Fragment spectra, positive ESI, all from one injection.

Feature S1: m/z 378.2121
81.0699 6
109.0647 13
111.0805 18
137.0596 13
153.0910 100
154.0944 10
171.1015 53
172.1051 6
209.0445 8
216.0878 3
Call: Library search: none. Formula candidates: C17H32NO8+ (score 0.54, explains 80%). Top candidate: [M+NH4]+ of C17H28O8. Under C17H32NO8+: fragment formulas: 171.1015 C9H15O3+, 153.0910 C9H13O2+, 111.0805 C7H11O+, 109.0647 C7H9O+, 81.0699 C6H9+. RT = 96 s

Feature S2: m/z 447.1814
69.0339 8 C4H5O+
85.0285 7 C4H5O2+
115.0389 22 C5H7O3+
121.0647 3 C8H9O+
127.0392 4 C6H7O3+
129.0548 3 C6H9O3+
140.0683 16
233.0810 3 C13H13O4+
301.1262 3 C12H22NaO7+ (C6H10O4 lost)
447.1841 100 C18H32NaO11+ (precursor)
Call: Ion C18H32NaO11+, likely [M+Na]+ of C18H32O11; structure open. Another ion of the same compound would help confirm this. RT = 92 s

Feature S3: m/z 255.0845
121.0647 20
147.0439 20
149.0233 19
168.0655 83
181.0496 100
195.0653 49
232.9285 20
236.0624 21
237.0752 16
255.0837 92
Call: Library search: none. Formula candidates: C6H16N4O5P+ (score 0.31, explains 78%). Precursor loses H2O to 237.0752. RT = 93 s

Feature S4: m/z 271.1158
73.0287 17 C3H5O2+ (C8H15NaO4 lost)
84.9600 14
96.0445 6
125.0597 27 C7H9O2+ (C4H11NaO4 lost)
151.0391 39 C8H7O3+ (C3H13NaO3 lost)
179.0702 15 C10H11O3+ (CH9NaO3 lost)
197.0807 15 C10H13O4+ (CH7NaO2 lost)
206.0806 9
238.1075 8
271.1155 100 C11H20NaO6+ (precursor)
Call: Best ion formula, uncertain: C11H20NaO6+. Another ion of the same compound would help confirm this. RT = 95 s

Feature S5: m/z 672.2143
95.0491 10 C6H7O+
123.0442 5 C7H7O2+
124.0393 93 C6H6NO2+
125.0429 3
151.0389 55 C8H7O3+
165.0546 100 C9H9O3+
166.0580 5
193.0496 10 C10H9O4+
225.0755 4
355.1364 13 C27H17N+•
Call: Best ion formula, uncertain: C29H38NO17+. RT = 95 s

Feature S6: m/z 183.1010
113.9637 100
123.0440 21 C7H7O2+ (C3H8O lost)
123.0803 21 C8H11O+ (C2H4O2 lost)
125.0598 23 C7H9O2+ (C3H6O lost)
131.9742 36
137.0961 23 C9H13O+ (CH2O2 lost)
139.0390 31 C7H7O3+ (C3H8 lost)
141.9586 20
159.9692 20
165.0911 28 C10H13O2+ (H2O lost)
Call: Ion C10H15O3+, likely [M+H]+ of C10H14O3; structure open. RT = 92 s

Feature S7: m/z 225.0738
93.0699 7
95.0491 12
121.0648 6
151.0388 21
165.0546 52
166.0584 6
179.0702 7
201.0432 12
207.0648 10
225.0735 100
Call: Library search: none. No confident formula. Small ions: 93.0699 C7H9+. RT = 96 s

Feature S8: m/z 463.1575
71.0495 14 C4H7O+
85.0285 26 C4H5O2+
105.0335 8 C7H5O+
129.0543 19 C6H9O3+
137.0594 7
205.0472 100 C9H10NaO4+
206.0508 12
265.1443 15 C15H21O4+ (C6H7NaO6 lost)
266.0762 16 C11H15NaO6+•
463.1571 97 C21H28NaO10+ (precursor)
Call: Ion C21H28NaO10+, likely [M+Na]+ of C21H28O10; structure open. This scan alone may not settle the call. RT = 93 s.
Candidates for C21H28O10 [M+Na]+, with the chance of each: COc1cc(C(O)C(CO)Oc2c(OC)cc(C(O)C(O)CO)cc2OC)ccc1O (32%); something else (68%)

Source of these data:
Organism: Mus musculus
Mass spectrometer: Q Exactive
Preparation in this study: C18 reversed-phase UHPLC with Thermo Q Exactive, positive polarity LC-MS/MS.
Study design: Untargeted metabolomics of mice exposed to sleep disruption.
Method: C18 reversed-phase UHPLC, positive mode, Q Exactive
Strain: C57BL/6N
Treatment: sleep disruption (group not specified)
Data set: ONR MouseStudy
